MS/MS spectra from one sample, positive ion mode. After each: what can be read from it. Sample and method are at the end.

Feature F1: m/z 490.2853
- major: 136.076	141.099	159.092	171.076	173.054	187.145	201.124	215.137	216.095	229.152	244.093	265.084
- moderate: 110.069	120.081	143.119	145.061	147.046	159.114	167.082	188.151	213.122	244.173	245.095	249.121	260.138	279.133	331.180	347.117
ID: By mass alone: 173.054 C6H9N2O4+. Formula: undetermined. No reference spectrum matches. It comes off at 3.5 min.

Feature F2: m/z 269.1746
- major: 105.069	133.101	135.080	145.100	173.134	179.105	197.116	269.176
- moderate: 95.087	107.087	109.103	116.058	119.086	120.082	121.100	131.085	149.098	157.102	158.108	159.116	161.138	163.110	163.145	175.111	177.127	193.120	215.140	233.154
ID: Losses from the precursor: 2 H2O to 233.154, 3 H2O to 215.140. Candidate ion formulas, none certain: C15H25O4+ (score 0.63, explains 84%). The first would be C15H24O4 as [M+H]+. Under C15H25O4+: assigned ions: 233.154 C15H21O2+, 197.116 C11H17O3+, 193.120 C12H17O2+, 179.105 C11H15O2+, 177.127 C12H17O+, 175.111 C12H15O+, 173.134 C13H17+, 163.110 C11H15O+, 159.116 C12H15+, 157.102 C12H13+, 145.100 C11H13+, 135.080 C9H11O+, 133.101 C10H13+, 131.085 C10H11+, 121.100 C9H13+, 119.086 C9H11+, 107.087 C8H11+, 105.069 C8H9+, 95.087 C7H11+. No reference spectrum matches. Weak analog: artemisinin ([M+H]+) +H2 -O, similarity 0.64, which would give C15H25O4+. It comes off at 3.5 min.

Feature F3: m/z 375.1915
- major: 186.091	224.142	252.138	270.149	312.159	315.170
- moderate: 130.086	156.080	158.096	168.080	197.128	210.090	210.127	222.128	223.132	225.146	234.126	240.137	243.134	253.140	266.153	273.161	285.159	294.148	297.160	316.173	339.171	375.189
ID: Losses from the precursor: 2 H2O to 339.171, C2H4O2 to 315.170. Candidate ion formulas, none certain: C20H27N2O5+ (score 0.59, explains 96%). The first would be C20H26N2O5 as [M+H]+. Under C20H27N2O5+: main product ions: 339.171 C20H23N2O3+, 315.170 C18H23N2O3+, 312.159 C19H22NO3+, 297.160 C18H21N2O2+, 294.148 C19H20NO2+, 285.159 C17H21N2O2+, 273.161 C16H21N2O2+, 270.149 C17H20NO2+, 266.153 C18H20NO+, 252.138 C17H18NO+, 243.134 C11H19N2O4+, 240.137 C16H18NO+, 224.142 C16H18N+, 222.128 C16H16N+, 210.127 C15H16N+, 210.090 C14H12NO+, 197.128 C10H17N2O2+, 186.091 C12H12NO+, 168.080 C12H10N+, 158.096 C11H12N+, 156.080 C11H10N+, 130.086 C6H12NO2+. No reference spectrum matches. It comes off at 3.5 min.

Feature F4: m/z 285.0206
- major: 108.044 [C6H6NO+ (C4H4ClN3OS lost)]	156.011 [C6H6NO2S+ (C4H4ClN3 lost)]
- moderate: 92.049 [C6H6N+ (C4H4ClN3O2S lost)]	109.047	130.016 [C4H5ClN3+ (C6H5NO2S lost)]	157.012
- minor: 93.053	132.013	158.007	175.050	184.075
ID: Likely Sulfachloropyridazine, Nc1ccc(S(=O)(=O)Nc2ccc(Cl)nn2)cc1 (C10H9ClN4O2S, [M+H]+). Likely class: Benzene and substituted derivatives. It comes off at 3.5 min.
Ranked candidates for C10H9ClN4O2S [M+H]+: 90% Sulfachloropyridazine, Nc1ccc(S(=O)(=O)Nc2ccc(Cl)nn2)cc1 | 4% Sulfaclozine, Nc1ccc(S(=O)(=O)Nc2cncc(Cl)n2)cc1 | 6% none of these

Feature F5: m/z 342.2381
- major: 229.154 [C11H21N2O3+ (C6H11NO lost)]
- moderate: 113.070 [C5H9N2O+]	120.083	130.063	166.086 [C9H12NO2+ (C8H20N2O2 lost)]	180.101 [C10H14NO2+ (C7H18N2O2 lost)]	183.148 [C10H19N2O+ (C7H13NO3 lost)]	199.179 [C11H23N2O+ (C6H9NO3 lost)]	211.141	230.159
- minor: 107.046	112.081	124.074	128.072	129.067	129.103	136.076 [C8H10NO+]	141.072	147.075	156.077	165.057	167.093	195.148	201.120	206.116	215.135	229.095	342.236 [C17H32N3O4+ precursor]
ID: Tentatively diprotin A, CCC(C)C(N)C(=O)N1CCCC1C(=O)NC(C(=O)O)C(C)CC or a related isomer (C17H31N3O4, [M+H]+). Likely class: Carboxylic acids and derivatives. It comes off at 3.6 min.
Ranked candidates for C17H31N3O4 [M+H]+: 47% diprotin A, CCC(C)C(N)C(=O)N1CCCC1C(=O)NC(C(=O)O)C(C)CC | 3% CCC(C)C(N)C(=O)N1CCC(C(=O)NC(C(=O)O)C(C)C)CC1 | 50% none of these

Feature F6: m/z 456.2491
- major: 129.103 [C6H13N2O+]	136.076 [C8H10NO+]	147.043 [C9H7O2+]	178.086 [C10H12NO2+]	215.138 [C10H19N2O3+]	222.112 [C12H16NO3+]	310.209 [C16H28N3O3+ (C9H6O2 lost)]	456.245 [C25H34N3O5+ precursor]
- moderate: 119.050 [C8H7O+]	120.081 [C8H10N+]	121.064 [C8H9O+]	132.081 [C9H10N+]	138.091 [C8H12NO+]	164.068	169.133 [C9H17N2O+]	177.115	180.101 [C10H14NO2+]	211.106 [C10H15N2O3+]	223.116	228.133 [C10H18N3O3+]	236.114	239.140 [C12H19N2O3+]	265.117 [C13H17N2O4+ (C12H17NO lost)]	266.129 [C16H16N3O+ (C9H18O4 lost)]	281.093 [C16H13N2O3+ (C9H21NO2 lost)]	293.186 [C16H25N2O3+ (C9H9NO2 lost)]	299.099	317.111 [C16H17N2O5+ (C9H17N lost)]
ID: Likely formula C25H33N3O5 ([M+H]+, ion C25H34N3O5+). This scan alone may not settle the call. It comes off at 3.6 min.

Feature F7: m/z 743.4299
- major: 248.123	416.213
- moderate: 141.101 [C7H13N2O+]	147.076 [C5H11N2O3+]	169.097	197.128	215.139 [C10H19N2O3+]	230.113	252.133	270.144	282.181 [C14H24N3O3+]	310.213 [C16H28N3O3+]	398.203	417.216	529.298	530.300	597.358	743.430 [C33H59N8O11+ precursor]
- minor: 211.143	249.127	271.146	301.149	319.161	365.217	383.226	399.201	418.219	496.312
ID: Likely formula C33H58N8O11 ([M+H]+, ion C33H59N8O11+). Likely class: Polypeptides. It comes off at 3.6 min.

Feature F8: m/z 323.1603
- major: 136.076 [C8H10NO+ (C8H13NO4 lost)]	164.071 [C9H10NO2+ (C7H13NO3 lost)]
- moderate: 124.076 [C7H10NO+ (C9H13NO4 lost)]	165.074	182.081 [C9H12NO3+ (C7H11NO2 lost)]
- minor: 96.081	122.060	137.078
ID: Ion formula probably C16H23N2O5+. It comes off at 3.7 min.

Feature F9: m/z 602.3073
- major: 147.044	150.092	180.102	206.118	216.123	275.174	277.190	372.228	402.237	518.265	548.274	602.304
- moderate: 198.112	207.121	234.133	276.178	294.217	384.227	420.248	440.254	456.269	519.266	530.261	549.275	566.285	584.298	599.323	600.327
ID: Losses from the precursor: H2O to 584.298, 2 H2O to 566.285, 3 H2O to 548.274, C6H10O5 to 440.254. Candidate ion formulas, none certain: C36H44NO7+ (score 0.16, explains 96%); C31H44N3O9+ (score 0.12, explains 96%). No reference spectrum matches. It comes off at 3.8 min.

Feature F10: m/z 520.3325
- major: 133.085 [C6H13O3+]	136.077	177.111 [C8H17O4+]	294.218	440.254 [C19H38NO10+ (C3H12O2 lost)]
- moderate: 116.073	120.081	129.100	131.071 [C6H11O3+]	134.089	147.046 [C9H7O2+]	164.072 [C9H10NO2+]	175.098 [C8H15O4+]	182.081 [C9H12NO3+]	183.107	201.124	206.118 [C12H16NO2+]	216.098	221.141	223.145	225.128 [C16H17O+]	235.107	247.110 [C18H15O+]	257.087 [C8H17O9+]	265.166 [C12H25O6+]	309.183	441.261	503.302 [C22H47O12+ (NH3 lost)]
ID: Ion formula probably C22H50NO12+. It comes off at 3.8 min.

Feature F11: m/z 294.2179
- major: 107.049 [C7H7O+ (C9H21N3O lost)]	206.118 [C12H16NO2+ (C4H12N2 lost)]
- moderate: 149.060 [C9H9O2+ (C7H19N3 lost)]	207.121	277.190 [C16H25N2O2+ (NH3 lost)]
- minor: 100.076	108.052	148.076	157.084	160.101	208.125
ID: Ion formula probably C16H28N3O2+. It comes off at 3.8 min.
Ranked candidates for C16H27N3O2 [M+H]+: 15% NCCCCNCCCNC(=O)CCc1ccc(O)cc1 (in silico) | 85% none of these

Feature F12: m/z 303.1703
- major: 180.102 [C10H14NO2+ (C7H9NO lost)]
- moderate: 96.081 [C6H10N+]	106.067	120.081 [C8H10N+ (C9H13NO3 lost)]	121.088 [C5H13O3+ (C12H10N2 lost)]	124.076 [C7H10NO+ (C10H13NO2 lost)]	136.075 [C8H10NO+ (C9H13NO2 lost)]	138.092 [C8H12NO+ (C9H11NO2 lost)]	162.090 [C10H12NO+ (C7H11NO2 lost)]	181.105
- minor: 108.080	134.095 [C9H12N+ (C8H11NO3 lost)]	136.112 [C9H14N+ (C8H9NO3 lost)]	139.093	144.082	147.042	164.072	179.090	182.093
ID: Ion formula probably C17H23N2O3+. It comes off at 3.9 min.

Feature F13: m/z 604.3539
- major: 133.086 [C6H13O3+]	155.071 [C8H11O3+]	177.111 [C8H17O4+]	587.324 [C26H51O14+ (NH3 lost)]
- moderate: 99.045 [C5H7O2+]	111.044 [C6H7O2+]	125.061 [C7H9O2+]	131.072 [C6H11O3+]	137.061 [C8H9O2+]	147.044 [C9H7O2+]	156.073	173.080 [C8H13O4+]	195.120	199.097 [C10H15O4+]	206.117 [C12H16NO2+]	221.137 [C10H21O5+]	229.151	234.134 [C10H20NO5+]	243.123 [C12H19O5+]	271.039	277.190	287.146	305.158 [C14H25O7+]	349.182	351.085	456.272	543.298 [C24H47O13+ (C2H7NO lost)]	588.328
ID: Ion formula probably C26H54NO14+. It comes off at 3.9 min.

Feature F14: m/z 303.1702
- major: 180.101 [C10H14NO2+ (C7H9NO lost)]
- moderate: 120.080 [C8H10N+ (C9H13NO3 lost)]	121.067	121.088	123.044 [C7H7O2+ (C10H16N2O lost)]	124.075 [C7H10NO+ (C10H13NO2 lost)]	125.081	134.094	138.091 [C8H12NO+ (C9H11NO2 lost)]	147.040	162.092 [C10H12NO+ (C7H11NO2 lost)]	181.104	206.116 [C12H16NO2+ (C5H7NO lost)]	241.132 [C15H17N2O+ (C2H6O2 lost)]
- minor: 96.080	106.064 [C7H8N+ (C10H15NO3 lost)]	126.089	130.081	136.078	136.096	136.113 [C9H14N+ (C8H9NO3 lost)]	139.097	144.081	150.094	179.092	186.085	215.118 [C13H15N2O+ (C4H8O2 lost)]	259.064
ID: Likely formula C17H22N2O3 ([M+H]+, ion C17H23N2O3+). This scan alone may not settle the call. It comes off at 3.9 min.

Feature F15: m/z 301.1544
- major: 180.102 [C10H14NO2+ (C7H7NO lost)]
- moderate: 110.068	120.081 [C8H10N+ (C9H11NO3 lost)]	121.089	124.076 [C7H10NO+ (C10H11NO2 lost)]	130.065 [C9H8N+ (C8H13NO3 lost)]	136.111 [C9H14N+ (C8H7NO3 lost)]	138.090 [C8H12NO+ (C9H9NO2 lost)]	144.082 [C10H10N+ (C7H11NO3 lost)]	178.091	181.103	189.066 [C10H9N2O2+ (C7H12O lost)]
- minor: 115.055 [C9H7+ (C8H14N2O3 lost)]	118.062	119.045	125.079	132.079 [C9H10N+ (C8H11NO3 lost)]	150.036	152.106	157.092	161.089	170.061 [C11H8NO+ (C6H13NO2 lost)]	190.089	235.094	238.078	256.180	257.080	276.126
ID: Ion formula probably C17H21N2O3+. It comes off at 4.0 min.

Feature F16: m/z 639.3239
- major: 116.070 [C5H10NO2+]	120.081 [C8H10N+]	187.108 [C8H15N2O3+]	187.144 [C9H19N2O2+]	214.154 [C10H20N3O2+]	242.149 [C11H20N3O3+]	251.138	263.139 [C14H19N2O3+]	265.155 [C14H21N2O3+]	279.133	293.150 [C15H21N2O4+]	295.165 [C15H23N2O4+]	313.175	323.160	325.186	326.172	331.185	343.197	438.270
- moderate: 197.128 [C10H17N2O2+]	218.102 [C9H16NO5+]	225.124 [C11H17N2O3+]	264.141	307.176	341.172	440.217	456.281	470.228
ID: Likely formula C30H46N4O11 ([M+H]+, ion C30H47N4O11+). Likely class: Carboxylic acids and derivatives. This scan alone may not settle the call. It comes off at 4.0 min.
Ranked candidates for C30H46N4O11 [M+H]+: 15% CC(C)CC(NC(=O)C(NCC(=O)C(O)C(O)C(O)CO)C(C)O)C(=O)NC(Cc1ccccc1)C(=O)N1CCCC1C(=O)O (in silico) | 85% none of these

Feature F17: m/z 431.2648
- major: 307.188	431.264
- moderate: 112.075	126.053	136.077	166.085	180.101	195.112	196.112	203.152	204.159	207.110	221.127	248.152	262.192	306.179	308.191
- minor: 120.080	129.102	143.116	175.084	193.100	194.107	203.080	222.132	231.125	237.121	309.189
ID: Candidate ion formulas, none certain: C23H35N4O4+ (score 0.11, explains 100%). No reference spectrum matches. It comes off at 4.0 min.

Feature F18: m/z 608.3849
- major: 133.086 [C6H13O3+]	177.111 [C8H17O4+]
- moderate: 117.091 [C6H13O2+]	129.101	134.091	136.073	175.096 [C8H15O4+]	178.114	180.102 [C10H14NO2+]	219.120 [C10H19O5+]	221.136 [C10H21O5+]	229.154	265.163 [C12H25O6+]	309.191 [C14H29O7+]	591.357 [C26H55O14+ (NH3 lost)]	592.364	608.386 [C26H58NO14+ precursor]
- minor: 131.072 [C6H11O3+]	173.131	187.109	213.085	235.110 [C17H15O+]	249.125	310.189 [C13H28NO7+]	441.261	484.195	547.332 [C24H51O13+ (C2H7NO lost)]	593.359
ID: Likely HO-PEG13-OH, OCCOCCOCCOCCOCCOCCOCCOCCOCCOCCOCCOCCOCCO (C26H54O14, [M+NH4]+). Likely class: Organooxygen compounds. It comes off at 4.1 min.
Ranked candidates for C26H54O14 [M+NH4]+: 71% HO-PEG13-OH, OCCOCCOCCOCCOCCOCCOCCOCCOCCOCCOCCOCCOCCO | 29% none of these

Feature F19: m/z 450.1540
- major: 265.084 [C17H13O3+ (C8H11NO4 lost)]	406.165 [C24H24NO5+ (CO2 lost)]	432.143 [C25H22NO6+ (H2O lost)]	450.154 [C25H24NO7+ precursor]
- moderate: 116.070 [C5H10NO2+]	120.080 [C8H10N+]	129.103	136.074 [C8H10NO+]	137.060 [C8H9O2+]	151.038 [C8H7O3+]	166.086 [C9H12NO2+]	180.101 [C10H14NO2+]	224.070 [C14H10NO2+]	233.056	237.091 [C16H13O2+]	256.096 [C15H14NO3+ (C10H10O4 lost)]	259.097 [C15H15O4+ (C10H9NO3 lost)]	266.088	268.097 [C16H14NO3+ (C9H10O4 lost)]	282.089	282.110	296.104	297.110 [C18H17O4+ (C7H7NO3 lost)]	326.140 [C19H20NO4+ (C6H4O3 lost)]	389.123	404.147 [C24H22NO5+ (CH2O2 lost)]	407.167	433.146
ID: Ion formula probably C25H24NO7+. It comes off at 4.1 min.

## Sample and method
The study covers: Homo sapiens, Rattus norvegicus
MS platform: maXis
Preparation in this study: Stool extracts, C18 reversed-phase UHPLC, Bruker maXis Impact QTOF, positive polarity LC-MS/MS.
Sample metadata: material: stool; method: C18 RP-UHPLC, positive mode, Bruker maXis Impact
Project: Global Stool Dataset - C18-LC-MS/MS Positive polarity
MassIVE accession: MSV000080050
